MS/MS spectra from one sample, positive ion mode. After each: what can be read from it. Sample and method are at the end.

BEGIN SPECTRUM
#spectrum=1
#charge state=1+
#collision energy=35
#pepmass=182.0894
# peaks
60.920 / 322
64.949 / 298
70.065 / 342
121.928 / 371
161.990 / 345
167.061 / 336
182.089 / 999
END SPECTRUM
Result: Ion formula probably C6H13N3NaO2+. Another ion of the same compound would help confirm this. Much of the strong signal is not assigned to this ion. Elutes at 4.5 min.

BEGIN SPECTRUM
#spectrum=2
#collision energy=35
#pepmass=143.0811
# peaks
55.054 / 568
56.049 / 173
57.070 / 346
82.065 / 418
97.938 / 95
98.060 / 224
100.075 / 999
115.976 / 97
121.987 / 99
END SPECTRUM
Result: C6H11N2O2+; most likely C6H10N2O2 as [M+H]+. No structure assigned. Estimated probability 0.76. Elutes at 4.6 min.

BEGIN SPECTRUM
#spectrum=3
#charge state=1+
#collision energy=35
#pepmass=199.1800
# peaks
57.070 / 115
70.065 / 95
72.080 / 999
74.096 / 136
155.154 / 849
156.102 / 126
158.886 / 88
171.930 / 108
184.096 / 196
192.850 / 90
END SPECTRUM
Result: Ion formula probably C11H23N2O+. Estimated probability 0.78. Elutes at 4.6 min.

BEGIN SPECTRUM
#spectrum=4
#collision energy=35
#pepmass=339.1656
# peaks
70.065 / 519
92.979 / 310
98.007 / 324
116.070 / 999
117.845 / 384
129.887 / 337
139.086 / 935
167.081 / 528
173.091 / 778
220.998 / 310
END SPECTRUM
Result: Ion formula probably C15H23N4O5+. Estimated probability 0.53. Elutes at 4.6 min.

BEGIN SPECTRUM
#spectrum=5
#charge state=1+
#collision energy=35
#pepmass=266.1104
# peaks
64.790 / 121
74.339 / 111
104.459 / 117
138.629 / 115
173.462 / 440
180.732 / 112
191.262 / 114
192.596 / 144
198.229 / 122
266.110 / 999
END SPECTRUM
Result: Ion formula C10H17N3NaO4+; adduct and structure open. Another ion of the same compound would help confirm this. Much of the strong signal is not assigned to this ion. Elutes at 4.6 min.

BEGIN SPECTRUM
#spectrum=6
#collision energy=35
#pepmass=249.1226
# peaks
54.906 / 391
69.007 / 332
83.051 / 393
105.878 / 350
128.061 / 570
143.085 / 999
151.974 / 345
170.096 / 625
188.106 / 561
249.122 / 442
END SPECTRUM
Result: Ion formula probably C13H17N2O3+. Estimated probability 0.52. Elutes at 4.6 min.
Possible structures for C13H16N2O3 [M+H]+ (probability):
- NC(=O)C(=O)NCC1(O)CCc2ccccc2C1, p=0.14
- other, p=0.86

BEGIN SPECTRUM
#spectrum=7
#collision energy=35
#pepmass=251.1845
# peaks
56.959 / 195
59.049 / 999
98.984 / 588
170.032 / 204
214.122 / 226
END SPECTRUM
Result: Ion formula probably C12H27O5+. A better scan would help confirm this. Much of the strong signal is not assigned to this ion. Elutes at 4.6 min.

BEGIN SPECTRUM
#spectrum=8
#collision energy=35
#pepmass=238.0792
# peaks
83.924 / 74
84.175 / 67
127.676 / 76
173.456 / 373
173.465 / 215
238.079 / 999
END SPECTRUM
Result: Ion formula probably C8H13N3NaO4+. A better scan would help confirm this. Elutes at 4.7 min.

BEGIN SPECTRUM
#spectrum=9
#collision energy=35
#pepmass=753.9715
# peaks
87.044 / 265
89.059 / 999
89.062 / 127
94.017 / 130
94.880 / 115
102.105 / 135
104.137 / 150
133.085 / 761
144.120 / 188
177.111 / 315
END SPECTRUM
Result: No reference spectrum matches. No confident formula. The spectrum may be mixed. Elutes at 4.7 min.

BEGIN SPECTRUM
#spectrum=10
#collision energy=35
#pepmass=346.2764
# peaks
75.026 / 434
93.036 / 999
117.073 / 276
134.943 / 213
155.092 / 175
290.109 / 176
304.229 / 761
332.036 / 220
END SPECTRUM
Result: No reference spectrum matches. Tentative formulas, best first: C19H40NO2S+ 0.61. Top candidate: [M+H]+ of C19H39NO2S. Losses from the precursor: C3H6 to 304.229. Elutes at 4.7 min.

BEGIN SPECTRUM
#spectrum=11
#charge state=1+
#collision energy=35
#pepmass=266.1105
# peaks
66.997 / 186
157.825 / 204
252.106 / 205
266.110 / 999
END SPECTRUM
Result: Ion formula C10H17N3NaO4+; adduct and structure open. Another ion of the same compound would help confirm this. Elutes at 4.7 min.

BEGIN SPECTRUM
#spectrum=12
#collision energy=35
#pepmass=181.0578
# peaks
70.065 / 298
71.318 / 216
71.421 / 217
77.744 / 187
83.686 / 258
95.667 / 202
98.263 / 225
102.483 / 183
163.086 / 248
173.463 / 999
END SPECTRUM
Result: Ion formula C6H10N2NaO3+; adduct and structure open. Another ion of the same compound would help confirm this. Much of the strong signal is not assigned to this ion. Elutes at 4.7 min.

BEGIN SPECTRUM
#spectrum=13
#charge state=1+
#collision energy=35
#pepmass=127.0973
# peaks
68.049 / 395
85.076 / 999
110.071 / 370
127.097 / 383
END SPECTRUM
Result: C5H11N4+; most likely C5H10N4 as [M+H]+. No structure assigned. Estimated probability 0.87. Elutes at 4.7 min.
Possible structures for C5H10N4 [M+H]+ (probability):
- 2-(3-cyanopropyl)guanidine, N#CCCCN=C(N)N, p=0.49
- 5,6-dihydro-1H-pyridazine-2-carboximidamide, N=C(N)N1C=CCCN1, p=0.04
- other, p=0.47

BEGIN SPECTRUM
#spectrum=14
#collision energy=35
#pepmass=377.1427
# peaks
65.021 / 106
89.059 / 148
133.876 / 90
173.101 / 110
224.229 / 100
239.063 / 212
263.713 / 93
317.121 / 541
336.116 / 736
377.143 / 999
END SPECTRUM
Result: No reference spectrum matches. No confident formula. Losses from the precursor: C2H4O2 to 317.121. Elutes at 4.7 min.

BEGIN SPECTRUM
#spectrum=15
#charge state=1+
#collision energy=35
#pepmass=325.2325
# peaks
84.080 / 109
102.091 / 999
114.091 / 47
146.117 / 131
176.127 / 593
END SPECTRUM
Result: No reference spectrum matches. Tentative formulas, best first: C14H33N2O6+ 0.53. Top candidate: [M+H]+ of C14H32N2O6. Elutes at 4.7 min.

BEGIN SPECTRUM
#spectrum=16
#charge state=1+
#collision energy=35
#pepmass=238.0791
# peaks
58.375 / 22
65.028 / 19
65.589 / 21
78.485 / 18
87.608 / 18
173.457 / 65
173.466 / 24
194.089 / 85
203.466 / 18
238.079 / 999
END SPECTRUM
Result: Ion formula probably C8H13N3NaO4+. A better scan would help confirm this. Elutes at 4.7 min.

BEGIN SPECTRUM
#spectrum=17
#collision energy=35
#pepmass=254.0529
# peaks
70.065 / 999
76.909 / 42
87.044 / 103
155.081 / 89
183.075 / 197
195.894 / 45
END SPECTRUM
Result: C8H13KN3O4+; most likely C8H13N3O4 as [M+K]+. No structure assigned. Another ion of the same compound would help confirm this. Estimated probability 0.79. The spectrum may be mixed. Elutes at 4.7 min.

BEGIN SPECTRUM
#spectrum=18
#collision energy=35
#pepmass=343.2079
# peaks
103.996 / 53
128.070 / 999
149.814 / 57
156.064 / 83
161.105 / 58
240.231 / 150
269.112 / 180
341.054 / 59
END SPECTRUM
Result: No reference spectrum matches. No confident formula. Elutes at 4.7 min.

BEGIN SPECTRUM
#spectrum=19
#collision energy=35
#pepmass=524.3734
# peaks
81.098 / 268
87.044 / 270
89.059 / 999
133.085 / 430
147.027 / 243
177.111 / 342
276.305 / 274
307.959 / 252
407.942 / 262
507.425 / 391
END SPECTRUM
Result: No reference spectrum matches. No confident formula. Elutes at 4.7 min.

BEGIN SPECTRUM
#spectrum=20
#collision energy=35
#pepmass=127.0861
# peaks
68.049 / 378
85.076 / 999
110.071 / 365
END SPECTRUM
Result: C6H11N2O+; most likely C6H10N2O as [M+H]+. No structure assigned. Estimated probability 0.78. The spectrum may be mixed. Elutes at 4.7 min.

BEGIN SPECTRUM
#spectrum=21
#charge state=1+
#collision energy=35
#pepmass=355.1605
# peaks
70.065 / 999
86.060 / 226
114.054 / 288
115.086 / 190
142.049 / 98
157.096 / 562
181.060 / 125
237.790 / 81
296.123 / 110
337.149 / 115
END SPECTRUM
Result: Ion formula probably C15H23N4O6+. Estimated probability 0.50. Elutes at 4.7 min.

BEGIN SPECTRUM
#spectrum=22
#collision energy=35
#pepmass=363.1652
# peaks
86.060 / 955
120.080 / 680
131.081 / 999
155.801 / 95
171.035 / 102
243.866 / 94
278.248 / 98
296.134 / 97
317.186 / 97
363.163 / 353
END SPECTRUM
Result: C17H23N4O5+; most likely C17H22N4O5 as [M+H]+. No structure assigned. Estimated probability 0.74. Elutes at 4.8 min.
Possible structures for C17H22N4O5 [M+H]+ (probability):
- NC(=O)C1CC(O)CN1C(=O)C(Cc1ccccc1)NC(=O)CNC=O (in silico), p=0.14
- other, p=0.86

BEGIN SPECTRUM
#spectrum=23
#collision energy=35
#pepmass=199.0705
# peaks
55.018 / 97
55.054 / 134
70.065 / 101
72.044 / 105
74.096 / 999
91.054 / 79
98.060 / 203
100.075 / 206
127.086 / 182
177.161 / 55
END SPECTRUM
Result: Ion formula C8H11N2O4+; adduct and structure open. Another ion of the same compound would help confirm this. The spectrum may be mixed. Elutes at 4.8 min.

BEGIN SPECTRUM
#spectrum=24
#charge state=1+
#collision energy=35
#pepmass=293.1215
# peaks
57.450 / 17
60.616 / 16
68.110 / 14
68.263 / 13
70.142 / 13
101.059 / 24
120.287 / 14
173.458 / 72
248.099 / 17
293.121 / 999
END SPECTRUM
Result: Ion formula probably C11H18N4NaO4+. A better scan would help confirm this. Elutes at 4.8 min.

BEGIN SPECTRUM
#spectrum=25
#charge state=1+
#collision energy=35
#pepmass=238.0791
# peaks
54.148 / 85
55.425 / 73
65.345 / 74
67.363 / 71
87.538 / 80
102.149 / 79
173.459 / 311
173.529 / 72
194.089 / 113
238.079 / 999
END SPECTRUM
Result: Ion formula probably C8H13N3NaO4+. A better scan would help confirm this. Elutes at 4.8 min.

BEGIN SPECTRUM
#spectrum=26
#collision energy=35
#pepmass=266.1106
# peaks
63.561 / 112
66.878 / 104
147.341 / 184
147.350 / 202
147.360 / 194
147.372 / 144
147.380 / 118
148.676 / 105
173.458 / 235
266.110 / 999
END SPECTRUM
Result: Ion formula C10H17N3NaO4+; adduct and structure open. Another ion of the same compound would help confirm this. Much of the strong signal is not assigned to this ion. Elutes at 4.8 min.

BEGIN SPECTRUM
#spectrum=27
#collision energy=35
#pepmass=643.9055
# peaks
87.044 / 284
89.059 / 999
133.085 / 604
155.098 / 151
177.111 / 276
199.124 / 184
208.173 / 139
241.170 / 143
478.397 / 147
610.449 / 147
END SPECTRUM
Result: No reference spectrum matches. No confident formula. The spectrum may be mixed. Elutes at 4.8 min.

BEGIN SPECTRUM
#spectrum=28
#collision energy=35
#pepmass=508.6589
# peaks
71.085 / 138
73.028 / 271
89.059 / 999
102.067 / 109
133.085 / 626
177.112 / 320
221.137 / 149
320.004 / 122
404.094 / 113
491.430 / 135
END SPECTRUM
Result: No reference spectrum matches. No confident formula. The spectrum may be mixed. Elutes at 4.8 min.

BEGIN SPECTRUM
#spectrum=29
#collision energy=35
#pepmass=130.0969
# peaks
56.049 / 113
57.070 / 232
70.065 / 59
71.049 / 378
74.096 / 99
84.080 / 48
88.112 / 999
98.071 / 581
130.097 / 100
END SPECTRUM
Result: C5H12N3O+; most likely C5H11N3O as [M+H]+. No structure assigned. Estimated probability 0.88. The spectrum may be mixed. Elutes at 4.8 min.
Possible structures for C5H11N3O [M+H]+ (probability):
- 5-(methoxymethyl)-4,5-dihydro-1H-imidazol-2-amine, COCC1CN=C(N)N1, p=0.13
- 1-azido-4-methoxybutane, COCCCCN=[N+]=[N-], p=0.07
- other, p=0.80

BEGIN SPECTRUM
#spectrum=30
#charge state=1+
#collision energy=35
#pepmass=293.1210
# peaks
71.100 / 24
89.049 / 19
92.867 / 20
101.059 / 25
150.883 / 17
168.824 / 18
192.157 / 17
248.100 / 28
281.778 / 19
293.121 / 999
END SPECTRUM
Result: Ion formula probably C11H18N4NaO4+. A better scan would help confirm this. Elutes at 4.8 min.

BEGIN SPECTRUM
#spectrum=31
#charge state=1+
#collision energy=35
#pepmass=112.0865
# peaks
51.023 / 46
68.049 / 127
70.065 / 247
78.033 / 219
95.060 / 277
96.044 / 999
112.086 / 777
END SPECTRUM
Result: C5H10N3+; most likely C5H9N3 as [M+H]+. No structure assigned. Elutes at 4.8 min.

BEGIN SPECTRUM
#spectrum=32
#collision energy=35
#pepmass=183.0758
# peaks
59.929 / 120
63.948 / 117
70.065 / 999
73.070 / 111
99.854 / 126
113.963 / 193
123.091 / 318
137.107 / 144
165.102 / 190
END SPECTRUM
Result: C8H11N2O3+; most likely C8H10N2O3 as [M+H]+. No structure assigned. A better scan would help confirm this. Estimated probability 0.73. Elutes at 4.8 min.

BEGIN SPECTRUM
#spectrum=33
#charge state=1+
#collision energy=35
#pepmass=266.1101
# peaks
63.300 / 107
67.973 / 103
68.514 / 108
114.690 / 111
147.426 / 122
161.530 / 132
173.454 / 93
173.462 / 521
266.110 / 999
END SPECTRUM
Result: Ion formula C10H17N3NaO4+; adduct and structure open. Another ion of the same compound would help confirm this. Much of the strong signal is not assigned to this ion. Elutes at 4.8 min.

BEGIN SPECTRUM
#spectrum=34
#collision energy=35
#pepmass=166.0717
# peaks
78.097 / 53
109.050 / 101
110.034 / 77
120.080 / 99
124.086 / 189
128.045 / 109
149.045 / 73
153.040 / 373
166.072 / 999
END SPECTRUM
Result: C6H8N5O+; most likely C6H7N5O as [M+H]+. No structure assigned. Elutes at 4.8 min.

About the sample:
Organism or sample type: Homo sapiens
Acquired on: Obitrap ID-X Tribrid
Sample: material: tibial bone; method: HILIC, positive ESI, metabolomics; time: 2-10 days (fresh, pre-placement); clinical group: deceased body donor; decomposition stage: Fresh
Dataset: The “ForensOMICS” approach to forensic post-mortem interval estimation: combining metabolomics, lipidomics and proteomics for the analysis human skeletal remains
